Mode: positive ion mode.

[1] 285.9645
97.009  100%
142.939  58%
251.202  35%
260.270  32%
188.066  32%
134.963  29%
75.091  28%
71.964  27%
Likely inorganic or metal-containing ion. A better scan would help confirm this. The spectrum may be mixed. Retention time: 33.8 min. CE 27.5.

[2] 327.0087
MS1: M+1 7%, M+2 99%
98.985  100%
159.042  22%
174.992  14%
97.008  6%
Ion formula probably C9H19Cl3O4P+. Retention time: 33.8 min. CE 27.5.

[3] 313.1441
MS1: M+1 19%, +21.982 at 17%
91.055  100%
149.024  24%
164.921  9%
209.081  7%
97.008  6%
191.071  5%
Likely Benzyl butyl phthalate, CCCCOC(=O)c1ccccc1C(=O)OCc1ccccc1 or a close isomer (C19H20O4, [M+H]+). Class: Benzene and substituted derivatives. Retention time: 33.8 min. CE 27.5.
Peak formulas, by exact mass: 209.081 = C11H13O4+; 191.071 = C11H11O3+; 149.024 = C8H5O3+; 91.055 = C7H7+
Ranked candidates for C19H20O4 [M+H]+: Benzyl butyl phthalate, CCCCOC(=O)c1ccccc1C(=O)OCc1ccccc1 80%; other 20%

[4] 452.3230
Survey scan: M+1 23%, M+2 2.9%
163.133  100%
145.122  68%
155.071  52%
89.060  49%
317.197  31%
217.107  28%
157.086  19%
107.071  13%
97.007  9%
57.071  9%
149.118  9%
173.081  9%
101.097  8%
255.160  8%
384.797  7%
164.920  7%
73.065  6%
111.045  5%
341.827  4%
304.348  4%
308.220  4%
[M+NH4]+ of C22H42O8; best candidate, uncertain: Bis[2-(2-butoxyethoxy)ethyl] hexandioate, CCCCOCCOCCOC(=O)CCCCC(=O)OCCOCCOCCCC. Retention time: 33.9 min. CE 27.5.
Peak formulas, by exact mass: 217.107 = C10H17O5+; 173.081 = C8H13O4+; 163.133 = C8H19O3+; 157.086 = C8H13O3+; 155.071 = C8H11O3+; 149.118 = C7H17O3+; 145.122 = C8H17O2+; 111.045 = C6H7O2+; 107.071 = C4H11O3+; 101.097 = C6H13O+; 89.060 = C4H9O2+; 73.065 = C4H9O+; 57.071 = C4H9+
Ranked candidates for C22H42O8 [M+NH4]+: Bis[2-(2-butoxyethoxy)ethyl] hexandioate, CCCCOCCOCCOC(=O)CCCCC(=O)OCCOCCOCCCC 69%; other 31%

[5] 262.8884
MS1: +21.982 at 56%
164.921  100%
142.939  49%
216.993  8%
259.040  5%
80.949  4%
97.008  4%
Likely inorganic or metal-containing ion. Retention time: 34.0 min. CE 27.5.

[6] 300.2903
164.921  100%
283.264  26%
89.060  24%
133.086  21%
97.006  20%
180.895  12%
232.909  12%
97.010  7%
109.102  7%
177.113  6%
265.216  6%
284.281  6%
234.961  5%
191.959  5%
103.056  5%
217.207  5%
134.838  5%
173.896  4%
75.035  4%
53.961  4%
Ion formula probably C18H38NO2+. Much of the strong signal is not assigned to this ion. The spectrum may be mixed. Retention time: 34.0 min. CE 27.5.

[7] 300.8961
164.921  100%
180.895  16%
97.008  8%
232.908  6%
Likely inorganic or metal-containing ion. The spectrum may be mixed. Retention time: 33.8 min. CE 27.5.

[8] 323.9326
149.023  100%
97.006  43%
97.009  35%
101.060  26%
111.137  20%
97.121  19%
By mass alone: 101.060 C5H9O2+. No formula scored well. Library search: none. The spectrum may be mixed. Retention time: 33.9 min. CE 27.5.

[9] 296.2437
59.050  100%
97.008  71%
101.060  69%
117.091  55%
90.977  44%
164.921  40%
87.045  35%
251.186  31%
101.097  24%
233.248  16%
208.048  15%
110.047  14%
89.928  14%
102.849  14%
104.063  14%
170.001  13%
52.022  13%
Ion formula probably C14H34NO5+. The call may need more than this one scan. The spectrum may be mixed. Retention time: 33.8 min. CE 27.5.
Peak formulas, by exact mass: 251.186 = C12H27O5+ (C2H7N lost); 117.091 = C6H13O2+; 101.097 = C6H13O+; 101.060 = C5H9O2+; 87.045 = C4H7O2+; 59.050 = C3H7O+
Ranked candidates for C14H30O5 [M+NH4]+: 1-[2-[2-[2-(2-ethoxyethoxy)ethoxy]ethoxy]ethoxy]butane, CCCCOCCOCCOCCOCCOCC 35%; other 65%

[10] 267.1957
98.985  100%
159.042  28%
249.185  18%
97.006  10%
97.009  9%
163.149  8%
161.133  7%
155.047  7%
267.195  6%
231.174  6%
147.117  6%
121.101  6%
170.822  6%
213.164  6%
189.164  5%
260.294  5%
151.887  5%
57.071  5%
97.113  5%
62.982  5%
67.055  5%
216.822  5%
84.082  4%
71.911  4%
Likely formula C16H26O3 ([M+H]+, ion C16H27O3+). Much of the strong signal is not assigned to this ion. The spectrum may be mixed. Retention time: 34.0 min. CE 27.5.

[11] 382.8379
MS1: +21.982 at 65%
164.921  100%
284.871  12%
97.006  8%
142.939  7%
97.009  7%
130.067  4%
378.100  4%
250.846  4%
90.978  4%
Likely inorganic or metal-containing ion. Retention time: 33.9 min. CE 27.5.

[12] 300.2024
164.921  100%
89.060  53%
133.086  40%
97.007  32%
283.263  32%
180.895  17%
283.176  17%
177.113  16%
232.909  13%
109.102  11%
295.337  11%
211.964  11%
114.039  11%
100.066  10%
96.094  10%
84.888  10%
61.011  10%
Ion formula probably C12H30NO7+. The call may need more than this one scan. Much of the strong signal is not assigned to this ion. The spectrum may be mixed. Retention time: 33.9 min. CE 27.5.

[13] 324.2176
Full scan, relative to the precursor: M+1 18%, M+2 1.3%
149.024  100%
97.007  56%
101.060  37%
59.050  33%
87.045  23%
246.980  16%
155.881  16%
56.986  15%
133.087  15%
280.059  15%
Ion formula probably C18H30NO4+. Retention time: 33.8 min. CE 27.5.
Peak formulas, by exact mass: 149.024 = C8H5O3+; 101.060 = C5H9O2+; 87.045 = C4H7O2+; 59.050 = C3H7O+

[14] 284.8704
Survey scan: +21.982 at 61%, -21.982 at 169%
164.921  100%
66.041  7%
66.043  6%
Likely inorganic or metal-containing ion. Retention time: 33.9 min. CE 27.5.

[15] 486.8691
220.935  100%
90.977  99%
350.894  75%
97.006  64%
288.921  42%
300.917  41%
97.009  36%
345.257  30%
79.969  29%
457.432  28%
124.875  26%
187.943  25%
Likely inorganic or metal-containing ion. Retention time: 33.8 min. CE 27.5.

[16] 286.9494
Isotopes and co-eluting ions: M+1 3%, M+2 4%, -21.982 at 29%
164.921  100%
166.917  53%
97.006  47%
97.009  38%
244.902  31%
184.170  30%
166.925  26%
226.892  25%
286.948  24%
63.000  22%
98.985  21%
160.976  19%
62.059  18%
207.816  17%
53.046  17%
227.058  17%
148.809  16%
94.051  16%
Likely inorganic or metal-containing ion. Retention time: 33.8 min. CE 27.5.

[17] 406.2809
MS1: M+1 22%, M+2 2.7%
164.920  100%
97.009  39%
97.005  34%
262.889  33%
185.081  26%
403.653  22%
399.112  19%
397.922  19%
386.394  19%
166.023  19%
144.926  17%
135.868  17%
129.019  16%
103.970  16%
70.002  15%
Ion formula probably C20H40NO7+. The call may need more than this one scan. Much of the strong signal is not assigned to this ion. Retention time: 34.0 min. CE 27.5.

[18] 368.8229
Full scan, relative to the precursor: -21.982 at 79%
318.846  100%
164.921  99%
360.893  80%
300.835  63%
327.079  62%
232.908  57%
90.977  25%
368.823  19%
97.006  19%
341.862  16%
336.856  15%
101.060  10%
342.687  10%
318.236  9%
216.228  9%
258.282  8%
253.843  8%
Likely inorganic or metal-containing ion. Retention time: 33.9 min. CE 27.5.

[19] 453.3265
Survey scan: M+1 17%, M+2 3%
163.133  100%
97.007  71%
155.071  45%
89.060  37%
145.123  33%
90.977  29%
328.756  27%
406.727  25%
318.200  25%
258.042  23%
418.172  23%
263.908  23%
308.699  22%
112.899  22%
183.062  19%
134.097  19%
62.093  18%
The ion is C22H46NO8+. What was isolated is the M+1 isotope of that ion. Retention time: 33.9 min. CE 27.5.

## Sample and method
MS platform: Thermo Q Exactive Orbitrap
Run details: run type: blank; method: hexane phase; reversed phase C18; positive mode
Project: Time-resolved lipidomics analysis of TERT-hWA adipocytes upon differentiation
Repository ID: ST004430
